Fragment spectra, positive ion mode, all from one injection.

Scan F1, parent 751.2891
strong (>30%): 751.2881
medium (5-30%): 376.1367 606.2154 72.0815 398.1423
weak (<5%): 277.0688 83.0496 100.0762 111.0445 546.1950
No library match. Formula: undetermined. Fragments with one fitting formula: 111.0445 C6H7O2+, 100.0762 C5H10NO+, 83.0496 C5H7O+. Eluted at 189 s.

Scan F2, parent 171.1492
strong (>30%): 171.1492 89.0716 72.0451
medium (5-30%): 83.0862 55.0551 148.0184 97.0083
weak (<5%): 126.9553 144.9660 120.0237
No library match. Formula: undetermined. Fragments with one fitting formula: 89.0716 C3H9N2O+, 83.0862 C6H11+. Eluted at 183 s.

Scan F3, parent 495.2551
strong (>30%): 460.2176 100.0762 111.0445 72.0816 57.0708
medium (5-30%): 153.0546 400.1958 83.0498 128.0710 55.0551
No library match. Formula: undetermined. Fragments with one fitting formula: 153.0546 C8H9O3+, 128.0710 C6H10NO2+, 111.0445 C6H7O2+, 100.0762 C5H10NO+, 83.0498 C5H7O+. Eluted at 190 s.

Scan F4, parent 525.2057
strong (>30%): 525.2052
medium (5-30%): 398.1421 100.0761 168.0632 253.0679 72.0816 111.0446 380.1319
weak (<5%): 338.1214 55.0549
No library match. Formula: undetermined. Fragments with one fitting formula: 111.0446 C6H7O2+, 100.0761 C5H10NO+. Eluted at 191 s.

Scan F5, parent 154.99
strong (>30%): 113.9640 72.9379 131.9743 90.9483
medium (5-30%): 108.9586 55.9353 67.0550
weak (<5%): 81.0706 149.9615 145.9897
Reads as inorganic or metal-containing ion. Eluted at 185 s.

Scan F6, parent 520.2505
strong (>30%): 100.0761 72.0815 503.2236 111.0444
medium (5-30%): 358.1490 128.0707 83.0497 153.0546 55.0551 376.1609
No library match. Formula: undetermined. Fragments with one fitting formula: 153.0546 C8H9O3+, 128.0707 C6H10NO2+, 111.0444 C6H7O2+, 100.0761 C5H10NO+, 83.0497 C5H7O+. Eluted at 186 s.

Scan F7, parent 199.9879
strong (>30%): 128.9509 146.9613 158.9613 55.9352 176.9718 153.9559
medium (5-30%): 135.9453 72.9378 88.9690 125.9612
Reads as inorganic or metal-containing ion. Eluted at 183 s.

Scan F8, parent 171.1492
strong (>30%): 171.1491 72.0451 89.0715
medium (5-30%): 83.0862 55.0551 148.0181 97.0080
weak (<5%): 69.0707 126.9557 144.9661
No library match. Formula: undetermined. Fragments with one fitting formula: 89.0715 C3H9N2O+, 83.0862 C6H11+. Eluted at 192 s.

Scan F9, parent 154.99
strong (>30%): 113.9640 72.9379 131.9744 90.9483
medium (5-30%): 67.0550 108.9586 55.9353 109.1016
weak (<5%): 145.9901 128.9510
Reads as inorganic or metal-containing ion. Eluted at 190 s.

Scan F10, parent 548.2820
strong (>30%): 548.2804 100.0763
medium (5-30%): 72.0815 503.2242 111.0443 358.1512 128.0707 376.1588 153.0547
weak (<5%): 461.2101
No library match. Formula: undetermined. Fragments with one fitting formula: 153.0547 C8H9O3+, 128.0707 C6H10NO2+, 111.0443 C6H7O2+, 100.0763 C5H10NO+. Eluted at 187 s.

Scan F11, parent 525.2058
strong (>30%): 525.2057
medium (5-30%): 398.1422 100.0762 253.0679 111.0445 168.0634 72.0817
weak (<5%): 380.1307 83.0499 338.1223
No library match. Formula: undetermined. Fragments with one fitting formula: 111.0445 C6H7O2+, 100.0762 C5H10NO+. Eluted at 188 s.

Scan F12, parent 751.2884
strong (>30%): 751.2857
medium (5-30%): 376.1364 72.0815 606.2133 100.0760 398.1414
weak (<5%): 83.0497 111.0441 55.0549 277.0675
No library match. Formula: undetermined. Fragments with one fitting formula: 111.0441 C6H7O2+, 100.0760 C5H10NO+, 83.0497 C5H7O+. Eluted at 183 s.

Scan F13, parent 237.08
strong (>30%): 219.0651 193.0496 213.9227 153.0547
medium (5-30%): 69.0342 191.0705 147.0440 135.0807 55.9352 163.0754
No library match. Formula: undetermined. Fragments with one fitting formula: 135.0807 C9H11O+. Eluted at 186 s.

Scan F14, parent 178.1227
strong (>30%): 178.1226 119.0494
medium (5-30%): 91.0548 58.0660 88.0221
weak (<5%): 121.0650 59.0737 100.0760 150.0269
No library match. Formula: undetermined. Fragments with one fitting formula: 121.0650 C8H9O+, 91.0548 C7H7+. Often a marker: 91.0548 (benzyl or tropylium); isomers are possible. Eluted at 192 s.

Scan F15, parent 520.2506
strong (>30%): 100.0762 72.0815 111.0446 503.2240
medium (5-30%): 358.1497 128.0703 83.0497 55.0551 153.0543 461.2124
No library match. Formula: undetermined. Fragments with one fitting formula: 111.0446 C6H7O2+, 100.0762 C5H10NO+, 83.0497 C5H7O+. Eluted at 191 s.

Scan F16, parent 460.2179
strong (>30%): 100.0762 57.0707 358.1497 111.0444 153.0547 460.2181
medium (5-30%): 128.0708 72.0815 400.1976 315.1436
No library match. Formula: undetermined. Fragments with one fitting formula: 153.0547 C8H9O3+, 128.0708 C6H10NO2+, 111.0444 C6H7O2+, 100.0762 C5H10NO+. Eluted at 184 s.

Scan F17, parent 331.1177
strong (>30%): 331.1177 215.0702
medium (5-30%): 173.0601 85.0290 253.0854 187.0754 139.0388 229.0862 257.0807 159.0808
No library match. Formula: undetermined. Fragments with one fitting formula: 139.0388 C7H7O3+, 85.0290 C4H5O2+. Eluted at 190 s.

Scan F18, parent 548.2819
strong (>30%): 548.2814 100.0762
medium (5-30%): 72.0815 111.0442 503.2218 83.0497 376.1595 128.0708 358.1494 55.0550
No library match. Formula: undetermined. Fragments with one fitting formula: 128.0708 C6H10NO2+, 111.0442 C6H7O2+, 100.0762 C5H10NO+, 83.0497 C5H7O+. Eluted at 184 s.

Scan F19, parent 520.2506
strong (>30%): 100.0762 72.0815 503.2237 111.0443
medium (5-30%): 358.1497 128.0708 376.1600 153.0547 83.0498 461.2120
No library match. Formula: undetermined. Fragments with one fitting formula: 153.0547 C8H9O3+, 128.0708 C6H10NO2+, 111.0443 C6H7O2+, 100.0762 C5H10NO+. Eluted at 184 s.

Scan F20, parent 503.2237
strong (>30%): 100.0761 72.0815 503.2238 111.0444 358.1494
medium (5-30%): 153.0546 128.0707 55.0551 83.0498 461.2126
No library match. Formula: undetermined. Fragments with one fitting formula: 153.0546 C8H9O3+, 128.0707 C6H10NO2+, 111.0444 C6H7O2+, 100.0761 C5H10NO+, 83.0498 C5H7O+. Eluted at 191 s.

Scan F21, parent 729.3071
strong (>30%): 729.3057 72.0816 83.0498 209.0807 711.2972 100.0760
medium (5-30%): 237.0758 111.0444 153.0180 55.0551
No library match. Formula: undetermined. Fragments with one fitting formula: 111.0444 C6H7O2+, 100.0760 C5H10NO+. Eluted at 185 s.

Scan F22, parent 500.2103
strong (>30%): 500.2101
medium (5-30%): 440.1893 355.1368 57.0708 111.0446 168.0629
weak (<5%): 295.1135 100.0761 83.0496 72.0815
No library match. Formula: undetermined. Fragments with one fitting formula: 111.0446 C6H7O2+, 100.0761 C5H10NO+, 83.0496 C5H7O+. Eluted at 190 s.

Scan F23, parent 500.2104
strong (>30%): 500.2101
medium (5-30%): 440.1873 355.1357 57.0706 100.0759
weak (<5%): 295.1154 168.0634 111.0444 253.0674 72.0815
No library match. Formula: undetermined. Fragments with one fitting formula: 111.0444 C6H7O2+, 100.0759 C5H10NO+. Eluted at 192 s.

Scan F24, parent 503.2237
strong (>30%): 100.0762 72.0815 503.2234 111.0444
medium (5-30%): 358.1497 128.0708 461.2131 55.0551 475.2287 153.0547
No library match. Formula: undetermined. Fragments with one fitting formula: 153.0547 C8H9O3+, 128.0708 C6H10NO2+, 111.0444 C6H7O2+, 100.0762 C5H10NO+. Eluted at 186 s.

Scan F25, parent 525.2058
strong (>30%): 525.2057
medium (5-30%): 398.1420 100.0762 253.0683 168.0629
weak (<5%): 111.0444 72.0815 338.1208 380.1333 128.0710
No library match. Formula: undetermined. Fragments with one fitting formula: 128.0710 C6H10NO2+, 111.0444 C6H7O2+, 100.0762 C5H10NO+. Eluted at 184 s.

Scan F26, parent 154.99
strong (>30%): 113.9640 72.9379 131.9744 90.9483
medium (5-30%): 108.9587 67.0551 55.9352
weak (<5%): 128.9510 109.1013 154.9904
Reads as inorganic or metal-containing ion. Eluted at 187 s.

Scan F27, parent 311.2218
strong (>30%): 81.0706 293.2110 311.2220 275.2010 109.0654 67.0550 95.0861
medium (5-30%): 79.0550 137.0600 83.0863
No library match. Formula: undetermined. Fragments with one fitting formula: 137.0600 C8H9O2+, 109.0654 C7H9O+, 95.0861 C7H11+. Eluted at 188 s.

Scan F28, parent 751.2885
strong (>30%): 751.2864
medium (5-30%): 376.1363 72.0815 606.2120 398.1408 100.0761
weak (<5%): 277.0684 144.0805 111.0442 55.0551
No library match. Formula: undetermined. Fragments with one fitting formula: 111.0442 C6H7O2+, 100.0761 C5H10NO+. Eluted at 185 s.

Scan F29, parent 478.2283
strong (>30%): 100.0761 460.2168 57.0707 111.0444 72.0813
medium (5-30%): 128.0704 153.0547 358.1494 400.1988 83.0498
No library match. Formula: undetermined. Fragments with one fitting formula: 153.0547 C8H9O3+, 128.0704 C6H10NO2+, 111.0444 C6H7O2+, 100.0761 C5H10NO+, 83.0498 C5H7O+, 72.0813 C4H10N+. Eluted at 186 s.

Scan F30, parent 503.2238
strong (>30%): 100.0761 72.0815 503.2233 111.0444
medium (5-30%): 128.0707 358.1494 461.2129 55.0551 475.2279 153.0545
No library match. Formula: undetermined. Fragments with one fitting formula: 153.0545 C8H9O3+, 128.0707 C6H10NO2+, 111.0444 C6H7O2+, 100.0761 C5H10NO+. Eluted at 184 s.

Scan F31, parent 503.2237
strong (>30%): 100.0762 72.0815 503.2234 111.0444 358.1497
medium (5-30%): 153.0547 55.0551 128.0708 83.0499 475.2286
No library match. Formula: undetermined. Fragments with one fitting formula: 153.0547 C8H9O3+, 128.0708 C6H10NO2+, 111.0444 C6H7O2+, 100.0762 C5H10NO+. Eluted at 188 s.

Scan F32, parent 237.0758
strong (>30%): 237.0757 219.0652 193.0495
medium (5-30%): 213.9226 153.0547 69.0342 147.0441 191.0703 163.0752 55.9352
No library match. Formula: undetermined. Fragments with one fitting formula: 153.0547 C8H9O3+. Eluted at 191 s.

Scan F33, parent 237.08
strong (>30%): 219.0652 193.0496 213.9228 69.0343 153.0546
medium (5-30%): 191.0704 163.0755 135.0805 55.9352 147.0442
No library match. Formula: undetermined. Fragments with one fitting formula: 135.0805 C9H11O+. Eluted at 188 s.

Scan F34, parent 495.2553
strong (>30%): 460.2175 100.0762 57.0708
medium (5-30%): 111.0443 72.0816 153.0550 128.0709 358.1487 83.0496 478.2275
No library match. Formula: undetermined. Fragments with one fitting formula: 153.0550 C8H9O3+, 128.0709 C6H10NO2+, 111.0443 C6H7O2+, 100.0762 C5H10NO+, 83.0496 C5H7O+. Eluted at 184 s.

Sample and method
Organism: Curvularia lunata
Mass spectrometer: Q Exactive Plus
Preparation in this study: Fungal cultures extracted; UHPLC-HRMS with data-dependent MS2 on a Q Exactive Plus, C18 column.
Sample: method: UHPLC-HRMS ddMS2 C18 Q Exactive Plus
Project: environmental fungi dataset 01
Keywords: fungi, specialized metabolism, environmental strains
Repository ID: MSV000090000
